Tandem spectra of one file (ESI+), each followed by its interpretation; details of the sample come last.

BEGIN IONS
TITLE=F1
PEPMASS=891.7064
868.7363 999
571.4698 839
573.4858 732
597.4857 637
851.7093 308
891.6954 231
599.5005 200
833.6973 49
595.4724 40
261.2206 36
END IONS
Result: Ion formula probably C55H96NaO7+. This ion alone may not settle the call. Confidence 0.89. Retention 9.8 min.

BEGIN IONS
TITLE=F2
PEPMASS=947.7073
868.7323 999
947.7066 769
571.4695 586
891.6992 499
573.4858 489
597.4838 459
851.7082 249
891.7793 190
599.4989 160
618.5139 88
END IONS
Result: Ion formula probably C61H96NaO6+. Retention 9.8 min.
Assigned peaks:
  947.7066: precursor
  868.7323: C59H96O4+•

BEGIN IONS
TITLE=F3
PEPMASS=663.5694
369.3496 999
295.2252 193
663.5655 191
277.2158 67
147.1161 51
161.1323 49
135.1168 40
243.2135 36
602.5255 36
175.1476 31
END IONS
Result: Ion C45H75O3+, likely [M+H]+ of C45H74O3; structure open. Confidence 0.99. Retention 9.8 min.
Assigned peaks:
  663.5655: precursor
  369.3496: C27H45+
  295.2252: C18H31O3+
  277.2158: C18H29O2+
  161.1323: C12H17+
  147.1161: C11H15+
  135.1168: C10H15+
Candidates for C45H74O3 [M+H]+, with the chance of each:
  CCCCCc1oc(CCCCCCC(=O)OC2CCC3(C)C(=CCC4C3CCC3(C)C(C(C)CCCC(C)C)CCC43)C2)c(C)c1C: 14%
  not listed: 86%

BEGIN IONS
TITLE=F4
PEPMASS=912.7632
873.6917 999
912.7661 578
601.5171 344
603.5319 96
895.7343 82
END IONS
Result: Ion formula probably C57H102NO7+. Some main peaks are unassigned, so the spectrum may be mixed. Retention 9.9 min.

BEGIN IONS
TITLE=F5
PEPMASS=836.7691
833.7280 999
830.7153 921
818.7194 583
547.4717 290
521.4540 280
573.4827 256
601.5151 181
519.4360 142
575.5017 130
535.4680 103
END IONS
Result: Ion formula probably C52H102NO6+. Some main peaks are unassigned, so the spectrum may be mixed. Retention 9.9 min.

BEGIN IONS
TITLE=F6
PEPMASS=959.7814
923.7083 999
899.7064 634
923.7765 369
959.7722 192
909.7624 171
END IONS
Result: Ion formula probably C61H103N2O6+. This ion alone may not settle the call. Retention 9.9 min.

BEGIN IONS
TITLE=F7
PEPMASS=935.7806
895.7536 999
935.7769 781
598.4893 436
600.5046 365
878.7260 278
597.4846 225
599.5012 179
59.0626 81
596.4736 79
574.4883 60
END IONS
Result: Ion formula probably C59H103N2O6+. This ion alone may not settle the call. Confidence 0.84. Retention 9.9 min.
Assigned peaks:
  935.7769: precursor
  895.7536: C56H99N2O6+
  878.7260: C56H96NO6+

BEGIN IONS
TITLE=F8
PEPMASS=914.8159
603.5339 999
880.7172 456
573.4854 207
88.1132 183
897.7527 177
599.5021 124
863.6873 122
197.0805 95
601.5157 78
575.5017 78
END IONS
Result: Ion C58H108NO6+, likely [M+NH4]+ of C58H104O6; structure open. Confidence 0.86. Retention 10.0 min.
Assigned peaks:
  603.5339: C39H71O4+
  601.5157: C39H69O4+
  599.5021: C39H67O4+
  575.5017: C37H67O4+
  573.4854: C37H65O4+
  197.0805: C10H13O4+

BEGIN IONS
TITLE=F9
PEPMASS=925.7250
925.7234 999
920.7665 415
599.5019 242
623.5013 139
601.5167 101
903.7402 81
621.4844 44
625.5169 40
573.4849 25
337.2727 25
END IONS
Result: Ion formula C59H98NaO6+; adduct and structure open. Confidence 0.91. Retention 10.0 min.

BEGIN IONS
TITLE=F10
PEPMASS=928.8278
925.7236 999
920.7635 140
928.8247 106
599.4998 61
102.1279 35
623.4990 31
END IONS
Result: Ion formula probably C59H110NO6+. A better scan would help confirm this. Some main peaks are unassigned, so the spectrum may be mixed. Retention 10.0 min.

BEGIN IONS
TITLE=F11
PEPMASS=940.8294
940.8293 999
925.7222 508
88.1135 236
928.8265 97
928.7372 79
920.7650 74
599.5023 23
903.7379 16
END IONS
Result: Ion formula C60H110NO6+; adduct and structure open. A better scan would help confirm this. Retention 10.0 min.

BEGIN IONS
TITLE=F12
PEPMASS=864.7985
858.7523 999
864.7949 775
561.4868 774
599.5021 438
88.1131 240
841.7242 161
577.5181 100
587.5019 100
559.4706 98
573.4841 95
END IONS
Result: Ion formula probably C54H106NO6+. A better scan would help confirm this. Some main peaks are unassigned, so the spectrum may be mixed. Retention 10.1 min.

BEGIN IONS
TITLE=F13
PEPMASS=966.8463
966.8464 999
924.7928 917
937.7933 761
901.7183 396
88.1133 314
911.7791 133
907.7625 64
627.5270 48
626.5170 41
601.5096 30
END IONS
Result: Ion formula probably C62H112NO6+. Retention 10.1 min.

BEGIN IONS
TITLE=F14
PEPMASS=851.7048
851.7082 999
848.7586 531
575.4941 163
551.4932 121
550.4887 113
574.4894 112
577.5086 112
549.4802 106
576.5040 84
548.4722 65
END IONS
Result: Ion formula probably C53H96NaO6+. Retention 10.2 min.

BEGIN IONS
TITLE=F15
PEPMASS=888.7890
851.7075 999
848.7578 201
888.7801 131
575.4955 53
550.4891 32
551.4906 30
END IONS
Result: Ion formula probably C56H104NO6+. The selected precursor is its M+2 isotope peak. Retention 10.2 min.

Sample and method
This injection: run type: pooled QC
Dataset: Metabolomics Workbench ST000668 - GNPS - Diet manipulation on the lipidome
